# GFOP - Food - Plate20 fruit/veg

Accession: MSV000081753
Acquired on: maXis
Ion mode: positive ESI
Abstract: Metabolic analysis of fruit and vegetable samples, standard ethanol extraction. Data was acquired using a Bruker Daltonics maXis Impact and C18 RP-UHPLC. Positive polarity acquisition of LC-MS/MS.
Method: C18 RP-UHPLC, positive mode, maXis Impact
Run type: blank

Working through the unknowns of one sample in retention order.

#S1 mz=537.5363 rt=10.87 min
203.0500 <110>
281.2971 <148> = C18H37N2+
282.2798 <999> = C18H36NO+
283.2797 <193>
299.3071 <269> = C18H39N2O+
300.3078 <52>
336.8076 <50>
381.7971 <57>
426.7959 <55>
489.8081 <41>
Assignment: Tentatively N-[2-(hexadecanoylamino)ethyl]hexadecanamide, CCCCCCCCCCCCCCCC(=O)NCCNC(=O)CCCCCCCCCCCCCCC or a related isomer (C34H68N2O2, [M+H]+). Likely class: Fatty Acyls. (p = 0.66).
Structure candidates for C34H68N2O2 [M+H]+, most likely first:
66% N-[2-(hexadecanoylamino)ethyl]hexadecanamide, CCCCCCCCCCCCCCCC(=O)NCCNC(=O)CCCCCCCCCCCCCCC
34% none of these

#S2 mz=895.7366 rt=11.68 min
319.2254 <83>
613.4792 <35>
639.4977 <42> = C39H68NaO5+
895.7333 <999> = precursor
Assignment: Tentative composition C55H100NaO7+.

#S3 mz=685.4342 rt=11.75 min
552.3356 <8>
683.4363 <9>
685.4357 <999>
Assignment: The ion is C42H63NaO4P+. This ion alone may not settle the call.
